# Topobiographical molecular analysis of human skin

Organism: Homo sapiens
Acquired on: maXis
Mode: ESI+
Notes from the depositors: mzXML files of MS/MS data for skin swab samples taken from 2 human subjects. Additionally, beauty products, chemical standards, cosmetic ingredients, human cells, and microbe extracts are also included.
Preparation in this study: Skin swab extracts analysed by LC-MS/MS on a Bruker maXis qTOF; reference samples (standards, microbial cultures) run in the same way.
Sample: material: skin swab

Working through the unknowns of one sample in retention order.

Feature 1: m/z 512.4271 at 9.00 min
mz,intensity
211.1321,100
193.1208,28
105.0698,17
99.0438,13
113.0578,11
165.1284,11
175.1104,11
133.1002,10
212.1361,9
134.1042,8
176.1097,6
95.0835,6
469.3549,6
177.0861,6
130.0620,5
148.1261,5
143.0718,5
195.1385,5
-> Tentative composition C30H58NO5+.
Fragment ions: m/z 211.1321 C12H19O3+; m/z 195.1385 C12H19O2+; m/z 193.1208 C12H17O2+; m/z 175.1104 C12H15O+; m/z 165.1284 C11H17O+; m/z 133.1002 C10H13+; m/z 113.0578 C6H9O2+; m/z 105.0698 C8H9+; m/z 99.0438 C5H7O2+; m/z 95.0835 C7H11+

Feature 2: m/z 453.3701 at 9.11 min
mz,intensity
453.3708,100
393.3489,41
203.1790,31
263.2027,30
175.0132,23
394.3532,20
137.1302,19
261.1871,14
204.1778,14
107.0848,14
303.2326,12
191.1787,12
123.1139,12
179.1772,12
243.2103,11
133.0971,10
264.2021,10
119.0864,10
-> Tentative composition C31H49O2+. A better scan would help confirm this.
Fragment ions: m/z 453.3708 C31H49O2+ precursor; m/z 393.3489 C29H45+; m/z 303.2326 C20H31O2+; m/z 243.2103 C18H27+; m/z 203.1790 C15H23+; m/z 191.1787 C14H23+; m/z 179.1772 C13H23+; m/z 137.1302 C10H17+; m/z 119.0864 C9H11+; m/z 107.0848 C8H11+

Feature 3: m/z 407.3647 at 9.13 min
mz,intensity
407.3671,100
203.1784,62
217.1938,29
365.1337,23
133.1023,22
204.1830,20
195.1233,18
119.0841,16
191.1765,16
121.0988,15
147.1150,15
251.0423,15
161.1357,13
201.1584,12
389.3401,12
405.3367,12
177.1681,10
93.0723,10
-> Tentative composition C30H47+.

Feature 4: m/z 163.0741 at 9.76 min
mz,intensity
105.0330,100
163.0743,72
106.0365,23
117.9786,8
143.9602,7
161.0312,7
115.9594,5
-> Ion C10H11O2+, likely [M+H]+ of C10H10O2; structure open.
Fragment ions: m/z 163.0743 C10H11O2+ precursor; m/z 105.0330 C7H5O+
Chance of each structure for C10H10O2 [M+H]+: Allyl benzoate, C=CCOC(=O)c1ccccc1, p=7%; 1-(7-methoxycyclohepta-1,3,4,6-tetraen-1-yl)ethanone, COC1=CC=C=CC=C1C(C)=O, p=7%; Benzoylacetone, CC(=O)CC(=O)c1ccccc1, p=7%; 1-ethyl-3-phenyl-2,4-dioxabicyclo[1.1.0]butane, CCC12OC1(c1ccccc1)O2, p=4%; [6-(2-methoxyethenyl)cyclohexa-2,4-dien-1-ylidene]methanone, COC=CC1C=CC=CC1=C=O, p=4%; none of these, p=71%
